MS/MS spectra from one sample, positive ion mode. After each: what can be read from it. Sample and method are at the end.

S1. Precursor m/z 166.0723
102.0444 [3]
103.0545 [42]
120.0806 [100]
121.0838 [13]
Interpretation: The ion is C6H8N5O+. A better scan would help confirm this. Some main peaks are unassigned, so the spectrum may be mixed. Retention time: 1.8 min. Collision energy 15.

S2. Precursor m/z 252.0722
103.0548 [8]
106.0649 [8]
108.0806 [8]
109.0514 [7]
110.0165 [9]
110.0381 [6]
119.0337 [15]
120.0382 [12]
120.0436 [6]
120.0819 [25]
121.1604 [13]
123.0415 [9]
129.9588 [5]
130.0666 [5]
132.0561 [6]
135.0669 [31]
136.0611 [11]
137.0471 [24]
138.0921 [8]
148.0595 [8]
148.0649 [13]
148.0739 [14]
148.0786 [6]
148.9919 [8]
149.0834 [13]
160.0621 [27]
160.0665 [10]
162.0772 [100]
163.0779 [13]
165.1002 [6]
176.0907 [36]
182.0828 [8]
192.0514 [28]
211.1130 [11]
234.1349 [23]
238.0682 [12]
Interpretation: Ion formula probably C9H10N5O4+. (p = 0.57). Retention time: 1.9 min. Collision energy 15.
Peaks: m/z 106.0649 C7H8N+ | m/z 108.0806 C7H10N+ | m/z 109.0514 C4H5N4+ | m/z 119.0337 C4H7O4+ | m/z 120.0436 C7H6NO+ | m/z 132.0561 C7H6N3+ | m/z 135.0669 C6H7N4+ | m/z 149.0834 C7H9N4+ | m/z 160.0621 C7H6N5+ loss of C2H4O4 | m/z 162.0772 C7H8N5+ loss of C2H2O4 | m/z 192.0514 C7H6N5O2+ loss of C2H4O2
Possible structures for C9H9N5O4 [M+H]+ (probability): 2-(9H-purin-6-ylamino)butanedioic acid, O=C(O)CC(Nc1ncnc2[nH]cnc12)C(=O)O 0.38 | none of these 0.62

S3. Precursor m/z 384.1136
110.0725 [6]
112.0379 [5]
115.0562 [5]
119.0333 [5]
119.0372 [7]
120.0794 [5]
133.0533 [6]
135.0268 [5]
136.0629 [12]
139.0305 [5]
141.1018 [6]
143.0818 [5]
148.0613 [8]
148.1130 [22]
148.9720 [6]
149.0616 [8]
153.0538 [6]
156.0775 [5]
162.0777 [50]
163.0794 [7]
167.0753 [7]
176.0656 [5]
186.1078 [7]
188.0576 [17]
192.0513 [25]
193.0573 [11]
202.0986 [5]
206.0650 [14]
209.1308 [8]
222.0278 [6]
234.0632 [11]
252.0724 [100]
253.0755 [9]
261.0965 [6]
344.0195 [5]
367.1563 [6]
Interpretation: [M+H]+ of C14H17N5O8, probably S-N6-succinyladenosine, O=C(O)CC(Nc1ncnc2c1ncn2C1OC(CO)C(O)C1O)C(=O)O. Class: Purine nucleosides. (p = 0.80). Retention time: 1.9 min. Collision energy 15.
Peaks: m/z 119.0333 C4H7O4+ | m/z 136.0629 C5H6N5+ protonated adenine | m/z 141.1018 C7H13N2O+ | m/z 143.0818 C6H11N2O2+ | m/z 148.1130 C10H14N+ | m/z 148.9720 C3HO7+ | m/z 153.0538 C8H9O3+ | m/z 156.0775 C6H10N3O2+ | m/z 176.0656 C5H10N3O4+ | m/z 188.0576 C8H6N5O+ | m/z 202.0986 C11H12N3O+ | m/z 206.0650 C7H12NO6+ | m/z 234.0632 C9H8N5O3+ | m/z 252.0724 C9H10N5O4+
Possible structures for C14H17N5O8 [M+H]+ (probability): S-N6-succinyladenosine, O=C(O)CC(Nc1ncnc2c1ncn2C1OC(CO)C(O)C1O)C(=O)O 0.80 | O=C(O)CN(CC(=O)O)c1ncnc2c1ncn2C1OC(CO)C(O)C1O 0.03 | none of these 0.17

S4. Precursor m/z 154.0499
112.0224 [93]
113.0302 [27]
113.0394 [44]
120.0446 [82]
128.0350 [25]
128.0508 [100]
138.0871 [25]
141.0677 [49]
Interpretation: Ion formula probably C7H8NO3+. A better scan would help confirm this. Some main peaks are unassigned, so the spectrum may be mixed. Retention time: 1.9 min. Collision energy 15.

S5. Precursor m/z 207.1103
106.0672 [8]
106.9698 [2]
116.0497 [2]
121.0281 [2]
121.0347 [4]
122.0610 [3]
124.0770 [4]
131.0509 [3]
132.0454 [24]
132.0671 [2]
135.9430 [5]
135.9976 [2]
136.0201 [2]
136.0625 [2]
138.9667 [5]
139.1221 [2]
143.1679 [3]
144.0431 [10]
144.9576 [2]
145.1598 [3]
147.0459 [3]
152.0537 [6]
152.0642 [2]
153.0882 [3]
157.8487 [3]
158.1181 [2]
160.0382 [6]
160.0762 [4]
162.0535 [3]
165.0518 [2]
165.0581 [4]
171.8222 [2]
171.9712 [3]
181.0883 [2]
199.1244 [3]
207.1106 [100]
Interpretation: The ion is C9H16N2NaO2+. This ion alone may not settle the call. Retention time: 1.9 min. Collision energy 15.

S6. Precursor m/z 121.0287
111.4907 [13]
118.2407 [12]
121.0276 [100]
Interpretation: Ion formula probably C7H5O2+. May be an in-source fragment. Retention time: 1.9 min. Collision energy 15.

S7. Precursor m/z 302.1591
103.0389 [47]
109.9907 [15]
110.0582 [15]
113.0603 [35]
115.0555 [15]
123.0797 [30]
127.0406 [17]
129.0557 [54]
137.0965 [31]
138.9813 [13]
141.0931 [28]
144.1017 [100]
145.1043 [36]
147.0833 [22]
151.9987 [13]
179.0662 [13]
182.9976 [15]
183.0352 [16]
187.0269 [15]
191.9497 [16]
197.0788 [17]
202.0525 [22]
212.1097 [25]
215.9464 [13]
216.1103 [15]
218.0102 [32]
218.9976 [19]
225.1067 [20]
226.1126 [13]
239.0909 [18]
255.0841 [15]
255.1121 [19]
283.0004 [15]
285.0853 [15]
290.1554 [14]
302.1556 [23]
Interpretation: Ion formula probably C14H24NO6+. A better scan would help confirm this. Retention time: 1.9 min. Collision energy 15.

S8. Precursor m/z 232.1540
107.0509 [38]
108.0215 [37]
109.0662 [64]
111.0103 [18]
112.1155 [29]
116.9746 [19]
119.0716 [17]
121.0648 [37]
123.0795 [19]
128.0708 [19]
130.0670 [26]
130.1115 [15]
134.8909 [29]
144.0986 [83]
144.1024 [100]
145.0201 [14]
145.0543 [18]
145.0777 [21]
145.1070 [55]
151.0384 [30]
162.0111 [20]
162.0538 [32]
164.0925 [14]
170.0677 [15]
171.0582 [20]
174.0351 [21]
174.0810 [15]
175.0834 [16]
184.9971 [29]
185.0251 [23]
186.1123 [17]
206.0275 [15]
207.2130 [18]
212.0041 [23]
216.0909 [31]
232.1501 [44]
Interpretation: Ion formula probably C11H22NO4+. Some main peaks are unassigned, so the spectrum may be mixed. Retention time: 2.0 min. Collision energy 15.

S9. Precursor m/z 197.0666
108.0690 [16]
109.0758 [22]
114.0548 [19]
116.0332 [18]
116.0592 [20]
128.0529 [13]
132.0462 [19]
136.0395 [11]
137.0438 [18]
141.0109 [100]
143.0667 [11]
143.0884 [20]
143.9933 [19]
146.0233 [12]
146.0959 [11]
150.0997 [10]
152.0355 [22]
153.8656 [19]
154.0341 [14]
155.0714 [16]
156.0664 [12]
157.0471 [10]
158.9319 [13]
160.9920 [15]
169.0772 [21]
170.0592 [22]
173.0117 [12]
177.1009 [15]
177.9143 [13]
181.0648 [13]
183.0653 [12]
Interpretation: Ion formula probably C7H9N4O3+. A better scan would help confirm this. Some main peaks are unassigned, so the spectrum may be mixed. Retention time: 2.0 min. Collision energy 15.

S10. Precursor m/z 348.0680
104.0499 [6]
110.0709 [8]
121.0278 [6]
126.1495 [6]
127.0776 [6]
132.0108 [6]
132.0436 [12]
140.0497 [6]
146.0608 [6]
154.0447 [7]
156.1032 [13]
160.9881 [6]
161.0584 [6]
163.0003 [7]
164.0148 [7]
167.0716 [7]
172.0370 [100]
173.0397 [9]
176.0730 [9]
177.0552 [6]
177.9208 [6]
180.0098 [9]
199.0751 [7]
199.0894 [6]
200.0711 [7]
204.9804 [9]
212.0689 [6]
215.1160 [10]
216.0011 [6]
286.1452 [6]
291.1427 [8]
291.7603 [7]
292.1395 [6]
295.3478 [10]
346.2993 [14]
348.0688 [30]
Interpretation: C14H15NNaO8+; most likely C14H15NO8 as [M+Na]+. No structure assigned. A better scan would help confirm this. (p = 0.72). Retention time: 2.0 min. Collision energy 15.
Peaks: m/z 104.0499 C7H6N+ | m/z 121.0278 C7H5O2+ | m/z 132.0436 C8H6NO+ | m/z 140.0497 C10H6N+ | m/z 146.0608 C9H8NO+ | m/z 161.0584 C8H10NaO2+ | m/z 163.0003 C6H4NaO4+ | m/z 167.0716 C9H11O3+ | m/z 172.0370 C8H7NNaO2+ | m/z 177.0552 C10H9O3+ | m/z 199.0751 C13H11O2+ | m/z 200.0711 C12H10NO2+ | m/z 212.0689 C11H11NNaO2+ | m/z 348.0688 C14H15NNaO8+ (precursor)

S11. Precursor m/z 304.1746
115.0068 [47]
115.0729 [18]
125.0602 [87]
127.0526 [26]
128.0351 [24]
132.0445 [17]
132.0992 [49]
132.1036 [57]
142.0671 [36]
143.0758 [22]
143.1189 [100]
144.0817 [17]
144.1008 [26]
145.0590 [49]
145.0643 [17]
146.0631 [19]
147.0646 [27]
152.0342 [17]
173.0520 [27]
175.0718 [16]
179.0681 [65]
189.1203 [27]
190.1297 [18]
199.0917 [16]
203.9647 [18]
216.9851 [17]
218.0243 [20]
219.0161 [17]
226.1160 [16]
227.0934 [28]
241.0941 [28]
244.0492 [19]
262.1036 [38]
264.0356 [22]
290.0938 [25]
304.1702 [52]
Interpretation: Small ions: 144.0817 C10H10N+, 143.1189 C7H15N2O+. Formula: undetermined. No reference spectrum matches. Retention time: 2.0 min. Collision energy 15.

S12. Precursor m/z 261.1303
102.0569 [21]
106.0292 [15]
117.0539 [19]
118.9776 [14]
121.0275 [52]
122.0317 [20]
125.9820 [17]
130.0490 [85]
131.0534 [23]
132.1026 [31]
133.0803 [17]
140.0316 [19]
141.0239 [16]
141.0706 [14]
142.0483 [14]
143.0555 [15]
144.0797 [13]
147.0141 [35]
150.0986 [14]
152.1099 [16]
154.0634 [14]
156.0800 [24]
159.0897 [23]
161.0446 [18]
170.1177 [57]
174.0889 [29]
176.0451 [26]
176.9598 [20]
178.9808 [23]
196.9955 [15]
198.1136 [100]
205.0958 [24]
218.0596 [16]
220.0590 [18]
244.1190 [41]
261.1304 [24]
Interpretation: Small ions: 141.0706 C11H9+, 117.0539 C5H9O3+. Formula: undetermined. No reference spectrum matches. Retention time: 2.0 min. Collision energy 15.

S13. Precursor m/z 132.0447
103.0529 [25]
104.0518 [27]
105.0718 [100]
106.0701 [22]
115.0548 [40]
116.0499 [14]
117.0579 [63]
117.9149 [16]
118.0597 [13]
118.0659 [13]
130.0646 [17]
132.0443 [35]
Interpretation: Ion formula probably C8H6NO+. Some main peaks are unassigned, so the spectrum may be mixed. Retention time: 2.0 min. Collision energy 15.

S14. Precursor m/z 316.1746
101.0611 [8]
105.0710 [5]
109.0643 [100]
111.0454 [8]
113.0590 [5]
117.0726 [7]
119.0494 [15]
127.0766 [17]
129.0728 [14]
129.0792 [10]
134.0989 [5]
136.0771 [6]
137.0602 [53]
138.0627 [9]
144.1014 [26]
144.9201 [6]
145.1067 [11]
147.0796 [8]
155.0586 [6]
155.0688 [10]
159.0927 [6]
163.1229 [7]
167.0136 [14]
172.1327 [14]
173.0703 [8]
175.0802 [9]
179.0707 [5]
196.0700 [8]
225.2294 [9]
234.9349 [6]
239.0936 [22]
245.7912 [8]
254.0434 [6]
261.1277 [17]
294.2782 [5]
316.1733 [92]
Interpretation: A weak lead: CAR 8:2;O2, C15H25NO6, [M+H]+. A better scan would help confirm this. (p = 0.54). Retention time: 2.0 min. Collision energy 15.
Peaks: m/z 101.0611 C5H9O2+ | m/z 105.0710 C8H9+ | m/z 109.0643 C7H9O+ | m/z 111.0454 C6H7O2+ | m/z 113.0590 C6H9O2+ | m/z 119.0494 C8H7O+ | m/z 127.0766 C7H11O2+ | m/z 136.0771 C8H10NO+ | m/z 137.0602 C8H9O2+ | m/z 144.1014 C7H14NO2+ | m/z 147.0796 C10H11O+ | m/z 172.1327 C9H18NO2+ | m/z 239.0936 C12H15O5+ loss of C3H11NO | m/z 316.1733 C15H26NO6+ (precursor)

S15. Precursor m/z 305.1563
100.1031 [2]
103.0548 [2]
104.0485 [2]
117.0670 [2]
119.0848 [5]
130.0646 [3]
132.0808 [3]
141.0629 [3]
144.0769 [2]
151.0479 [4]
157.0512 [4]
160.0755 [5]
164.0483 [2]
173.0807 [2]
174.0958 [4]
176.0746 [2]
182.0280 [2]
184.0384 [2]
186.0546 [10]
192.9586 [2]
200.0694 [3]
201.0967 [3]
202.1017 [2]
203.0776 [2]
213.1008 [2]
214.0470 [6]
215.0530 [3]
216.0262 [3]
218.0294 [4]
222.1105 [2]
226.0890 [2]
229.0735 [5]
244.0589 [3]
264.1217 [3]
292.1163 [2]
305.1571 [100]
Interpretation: Small ions: 132.0808 C9H10N+, 103.0548 C8H7+. Formula: undetermined. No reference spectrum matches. Retention time: 2.1 min. Collision energy 15.

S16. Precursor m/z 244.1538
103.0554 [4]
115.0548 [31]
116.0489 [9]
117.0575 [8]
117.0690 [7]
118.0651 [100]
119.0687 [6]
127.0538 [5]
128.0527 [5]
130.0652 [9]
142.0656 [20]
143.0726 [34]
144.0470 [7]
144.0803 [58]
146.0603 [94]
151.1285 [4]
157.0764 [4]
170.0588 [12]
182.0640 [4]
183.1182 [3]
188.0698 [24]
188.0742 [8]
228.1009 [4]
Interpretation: Ion formula probably C12H22NO4+. A better scan would help confirm this. (p = 0.80). Retention time: 2.1 min. Collision energy 15.
Peaks: m/z 103.0554 C8H7+ | m/z 115.0548 C9H7+ | m/z 116.0489 C8H6N+ | m/z 117.0690 C9H9+ | m/z 118.0651 C8H8N+ | m/z 127.0538 C10H7+ | m/z 130.0652 C9H8N+ | m/z 142.0656 C10H8N+ | m/z 144.0803 C10H10N+ | m/z 146.0603 C9H8NO+ loss of C3H14O3

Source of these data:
MS platform: Waters SYNAPT G2-S
